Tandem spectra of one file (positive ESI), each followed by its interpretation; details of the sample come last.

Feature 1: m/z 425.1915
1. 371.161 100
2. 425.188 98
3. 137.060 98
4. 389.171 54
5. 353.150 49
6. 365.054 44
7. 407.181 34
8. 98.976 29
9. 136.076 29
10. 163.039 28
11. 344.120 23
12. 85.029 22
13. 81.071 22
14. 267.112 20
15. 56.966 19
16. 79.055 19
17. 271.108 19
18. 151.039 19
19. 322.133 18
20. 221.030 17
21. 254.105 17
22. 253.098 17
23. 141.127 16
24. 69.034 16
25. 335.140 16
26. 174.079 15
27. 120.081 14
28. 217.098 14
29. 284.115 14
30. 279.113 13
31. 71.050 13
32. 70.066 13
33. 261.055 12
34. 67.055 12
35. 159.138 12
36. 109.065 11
Losses from the precursor: 2 H2O to 389.171, 3 H2O to 371.161. Fragments with one fitting formula: 136.076 C8H10NO+, 120.081 C8H10N+, 85.029 C4H5O2+, 81.071 C6H9+, 79.055 C6H7+. Often a marker: 136.076 (tyrosine immonium); isomers are possible. Energy setting: 27.5.

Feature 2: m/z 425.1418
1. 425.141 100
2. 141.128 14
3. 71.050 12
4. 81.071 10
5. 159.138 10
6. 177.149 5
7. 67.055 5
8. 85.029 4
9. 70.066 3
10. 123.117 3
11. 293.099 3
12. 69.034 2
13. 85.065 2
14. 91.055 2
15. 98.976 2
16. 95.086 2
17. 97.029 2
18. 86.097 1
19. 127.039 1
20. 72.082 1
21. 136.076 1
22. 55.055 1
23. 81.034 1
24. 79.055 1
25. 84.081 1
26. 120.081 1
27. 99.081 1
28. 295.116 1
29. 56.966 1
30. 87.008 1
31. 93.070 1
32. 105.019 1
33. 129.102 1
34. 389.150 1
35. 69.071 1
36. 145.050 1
Losses from the precursor: C5H8O4 to 293.099. Fragments with one fitting formula: 159.138 C9H19O2+, 141.128 C9H17O+, 123.117 C9H15+, 85.029 C4H5O2+, 81.071 C6H9+. Energy setting: 27.5.

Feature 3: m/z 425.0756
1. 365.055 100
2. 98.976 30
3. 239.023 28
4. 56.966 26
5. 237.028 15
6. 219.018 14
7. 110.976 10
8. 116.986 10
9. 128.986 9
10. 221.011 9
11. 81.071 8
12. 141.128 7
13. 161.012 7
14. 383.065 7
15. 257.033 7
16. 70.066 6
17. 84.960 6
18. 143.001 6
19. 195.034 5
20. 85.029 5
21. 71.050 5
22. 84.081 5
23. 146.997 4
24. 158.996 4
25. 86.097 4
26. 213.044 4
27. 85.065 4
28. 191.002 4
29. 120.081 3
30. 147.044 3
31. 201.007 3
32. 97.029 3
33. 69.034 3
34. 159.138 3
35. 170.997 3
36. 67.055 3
Likely calcium adduct ion: CaC17H21O10+. (p = 0.85). Energy setting: 27.5.

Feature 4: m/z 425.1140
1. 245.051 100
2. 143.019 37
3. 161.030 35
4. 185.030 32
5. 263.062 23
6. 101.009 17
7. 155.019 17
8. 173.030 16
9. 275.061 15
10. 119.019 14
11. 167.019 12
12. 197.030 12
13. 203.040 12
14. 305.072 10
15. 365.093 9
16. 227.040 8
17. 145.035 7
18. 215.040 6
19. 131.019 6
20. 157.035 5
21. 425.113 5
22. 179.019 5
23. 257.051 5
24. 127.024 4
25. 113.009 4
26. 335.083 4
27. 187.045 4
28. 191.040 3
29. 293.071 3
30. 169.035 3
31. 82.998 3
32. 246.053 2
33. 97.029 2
Losses from the precursor: C6H10O5 to 263.062, C6H12O6 to 245.051, C12H20O10 to 101.009. Ranked ion formulas (unconfirmed): C20H22N2NaO5S+ (score 0.14, explains 95%). Energy setting: 27.5.

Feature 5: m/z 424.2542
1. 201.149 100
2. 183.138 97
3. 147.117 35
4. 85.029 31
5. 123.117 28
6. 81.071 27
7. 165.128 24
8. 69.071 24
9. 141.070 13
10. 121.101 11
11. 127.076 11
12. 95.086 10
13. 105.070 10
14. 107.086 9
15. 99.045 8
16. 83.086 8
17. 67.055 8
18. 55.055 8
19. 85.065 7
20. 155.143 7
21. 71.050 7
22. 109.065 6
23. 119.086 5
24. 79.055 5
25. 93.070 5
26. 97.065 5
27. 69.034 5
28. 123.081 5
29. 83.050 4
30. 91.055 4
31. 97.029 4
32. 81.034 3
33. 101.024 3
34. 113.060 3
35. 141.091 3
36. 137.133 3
C19H38NO9+; most likely C19H34O9 as [M+NH4]+. No structure assigned. (p = 0.80). Energy setting: 27.5.

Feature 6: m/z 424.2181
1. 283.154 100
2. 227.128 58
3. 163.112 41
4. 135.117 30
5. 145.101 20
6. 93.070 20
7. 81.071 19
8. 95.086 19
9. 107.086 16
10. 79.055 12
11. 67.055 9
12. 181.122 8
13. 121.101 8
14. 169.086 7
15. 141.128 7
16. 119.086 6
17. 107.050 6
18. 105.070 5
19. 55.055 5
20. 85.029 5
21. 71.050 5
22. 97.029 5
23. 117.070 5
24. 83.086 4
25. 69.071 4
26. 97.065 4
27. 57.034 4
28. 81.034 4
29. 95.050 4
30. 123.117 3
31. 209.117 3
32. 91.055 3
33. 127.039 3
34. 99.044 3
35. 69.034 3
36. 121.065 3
Best ion formula, uncertain: C18H34NO10+. (p = 0.63). Energy setting: 27.5.

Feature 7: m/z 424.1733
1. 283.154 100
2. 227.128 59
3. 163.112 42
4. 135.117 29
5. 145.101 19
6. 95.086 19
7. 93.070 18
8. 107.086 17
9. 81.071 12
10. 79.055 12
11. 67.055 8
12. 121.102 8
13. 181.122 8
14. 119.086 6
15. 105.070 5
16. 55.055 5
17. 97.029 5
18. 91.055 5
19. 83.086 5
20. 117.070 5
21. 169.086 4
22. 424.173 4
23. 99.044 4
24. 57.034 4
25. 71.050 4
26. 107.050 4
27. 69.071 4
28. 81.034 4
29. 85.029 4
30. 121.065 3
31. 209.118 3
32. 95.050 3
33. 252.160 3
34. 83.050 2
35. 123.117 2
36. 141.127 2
Losses from the precursor: C2H8NO4P to 283.154. Fragments with one fitting formula: 163.112 C11H15O+, 145.101 C11H13+, 135.117 C10H15+, 95.086 C7H11+, 93.070 C7H9+. Ranked ion formulas (unconfirmed): C22H27NNaO6+ (score 0.17, explains 93%). Energy setting: 27.5.

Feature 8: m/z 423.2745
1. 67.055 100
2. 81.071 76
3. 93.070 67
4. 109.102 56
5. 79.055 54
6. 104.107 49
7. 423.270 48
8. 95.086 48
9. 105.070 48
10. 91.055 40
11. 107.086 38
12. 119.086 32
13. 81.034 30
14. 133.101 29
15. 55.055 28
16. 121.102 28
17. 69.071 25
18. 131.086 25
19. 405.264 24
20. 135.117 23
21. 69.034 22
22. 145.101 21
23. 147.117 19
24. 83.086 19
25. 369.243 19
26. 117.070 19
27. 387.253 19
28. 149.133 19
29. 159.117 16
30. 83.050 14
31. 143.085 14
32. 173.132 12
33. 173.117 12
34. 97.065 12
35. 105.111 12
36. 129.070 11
Losses from the precursor: H2O to 405.264, 3 H2O to 369.243. Fragments with one fitting formula: 109.102 C8H13+, 104.107 C5H14NO+, 93.070 C7H9+, 81.071 C6H9+, 79.055 C6H7+. Often a marker: 104.107 (choline); isomers are possible. Energy setting: 27.5.

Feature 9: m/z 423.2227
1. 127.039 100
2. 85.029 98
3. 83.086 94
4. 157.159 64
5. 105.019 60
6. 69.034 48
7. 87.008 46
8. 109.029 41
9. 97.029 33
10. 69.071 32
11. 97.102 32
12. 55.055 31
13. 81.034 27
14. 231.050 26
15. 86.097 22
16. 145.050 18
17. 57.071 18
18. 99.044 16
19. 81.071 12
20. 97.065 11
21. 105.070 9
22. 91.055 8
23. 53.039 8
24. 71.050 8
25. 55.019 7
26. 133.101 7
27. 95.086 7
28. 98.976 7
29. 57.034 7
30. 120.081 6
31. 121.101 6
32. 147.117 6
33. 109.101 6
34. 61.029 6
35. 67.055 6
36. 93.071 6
Fragments with one fitting formula: 157.159 C10H21O+, 127.039 C6H7O3+, 105.019 C3H5O4+, 85.029 C4H5O2+, 83.086 C6H11+. Energy setting: 27.5.

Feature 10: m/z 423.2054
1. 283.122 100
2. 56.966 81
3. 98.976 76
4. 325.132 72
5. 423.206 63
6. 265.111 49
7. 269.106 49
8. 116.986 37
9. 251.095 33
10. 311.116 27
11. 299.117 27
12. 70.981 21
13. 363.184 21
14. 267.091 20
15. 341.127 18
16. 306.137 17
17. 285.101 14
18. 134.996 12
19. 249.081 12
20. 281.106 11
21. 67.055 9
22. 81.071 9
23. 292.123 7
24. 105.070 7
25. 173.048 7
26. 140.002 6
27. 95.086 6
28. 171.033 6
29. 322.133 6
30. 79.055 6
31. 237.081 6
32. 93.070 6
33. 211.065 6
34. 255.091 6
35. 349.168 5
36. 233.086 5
Likely calcium adduct ion: CaC18H38NO5Cl+. (p = 0.57). Energy setting: 27.5.

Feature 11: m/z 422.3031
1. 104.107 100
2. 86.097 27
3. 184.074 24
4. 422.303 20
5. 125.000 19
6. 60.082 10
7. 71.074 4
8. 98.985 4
Best ion formula, uncertain: C21H45NO5P+. (p = 0.81). Energy setting: 27.5.
Candidates for C21H45NO5P [M]+, with the chance of each: 10% CCCCCCCCCCCCCCCC(=O)OP(=O)(O)OCC[N+](C)(C)C | 90% something else

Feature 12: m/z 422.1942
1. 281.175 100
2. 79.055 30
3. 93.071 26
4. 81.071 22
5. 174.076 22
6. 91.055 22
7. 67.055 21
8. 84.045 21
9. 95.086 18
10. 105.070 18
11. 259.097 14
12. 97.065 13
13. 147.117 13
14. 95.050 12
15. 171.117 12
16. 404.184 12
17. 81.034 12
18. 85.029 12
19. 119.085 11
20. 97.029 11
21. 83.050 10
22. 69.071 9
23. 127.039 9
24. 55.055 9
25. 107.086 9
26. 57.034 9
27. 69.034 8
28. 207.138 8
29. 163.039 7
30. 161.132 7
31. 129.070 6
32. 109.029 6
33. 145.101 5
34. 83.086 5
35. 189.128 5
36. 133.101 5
Losses from the precursor: H2O to 404.184, C2H8NO4P to 281.175. Fragments with one fitting formula: 174.076 C7H12NO4+, 93.071 C7H9+, 91.055 C7H7+, 81.071 C6H9+, 79.055 C6H7+. Often a marker: 91.055 (benzyl or tropylium); isomers are possible. Ranked ion formulas (unconfirmed): C18H33NO8P+ (score 0.67, explains 91%); C23H29NNaO5+ (score 0.16, explains 91%). Top candidate: [M+H]+ of C18H32NO8P. Energy setting: 27.5.

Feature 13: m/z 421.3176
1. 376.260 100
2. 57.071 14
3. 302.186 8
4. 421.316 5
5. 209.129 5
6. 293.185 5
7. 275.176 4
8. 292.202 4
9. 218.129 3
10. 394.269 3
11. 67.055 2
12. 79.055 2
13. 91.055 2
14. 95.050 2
Losses from the precursor: C2H7N to 376.260. Best ion formula, uncertain: C23H41N4O3+. (p = 0.67). Energy setting: 27.5.

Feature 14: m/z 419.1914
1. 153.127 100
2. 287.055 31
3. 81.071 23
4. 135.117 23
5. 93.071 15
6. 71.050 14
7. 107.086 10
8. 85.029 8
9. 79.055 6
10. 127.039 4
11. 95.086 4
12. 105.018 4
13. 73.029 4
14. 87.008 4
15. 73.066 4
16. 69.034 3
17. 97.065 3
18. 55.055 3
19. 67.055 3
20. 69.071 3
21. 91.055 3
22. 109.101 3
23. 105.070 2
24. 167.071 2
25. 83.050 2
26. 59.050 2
C19H31O10+; most likely C19H30O10 as [M+H]+. No structure assigned. (p = 0.80). Energy setting: 27.5.

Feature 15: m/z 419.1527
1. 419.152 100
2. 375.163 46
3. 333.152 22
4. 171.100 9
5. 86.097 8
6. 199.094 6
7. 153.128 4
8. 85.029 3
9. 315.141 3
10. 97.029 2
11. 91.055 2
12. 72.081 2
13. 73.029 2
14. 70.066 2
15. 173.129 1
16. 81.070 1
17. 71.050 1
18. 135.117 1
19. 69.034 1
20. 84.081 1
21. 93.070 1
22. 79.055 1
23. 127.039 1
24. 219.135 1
Losses from the precursor: CO2 to 375.163, C3H2O3 to 333.152. Fragments with one fitting formula: 153.128 C10H17O+, 97.029 C5H5O2+, 86.097 C5H12N+, 85.029 C4H5O2+. Often a marker: 86.097 (leucine or isoleucine immonium); isomers are possible. Energy setting: 27.5.

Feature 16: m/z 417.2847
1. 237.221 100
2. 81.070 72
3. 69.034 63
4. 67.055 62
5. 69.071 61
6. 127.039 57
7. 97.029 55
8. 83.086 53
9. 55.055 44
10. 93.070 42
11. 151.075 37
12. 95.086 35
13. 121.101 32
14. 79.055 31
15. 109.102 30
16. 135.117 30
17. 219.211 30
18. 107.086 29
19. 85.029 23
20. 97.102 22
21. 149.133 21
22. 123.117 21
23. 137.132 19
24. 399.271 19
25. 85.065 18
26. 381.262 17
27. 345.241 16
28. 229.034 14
The ion is C22H41O7+. (p = 0.97). Energy setting: 27.5.

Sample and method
Organism listed for the study: Calystegia hederacea
Acquired on: Q Exactive
Data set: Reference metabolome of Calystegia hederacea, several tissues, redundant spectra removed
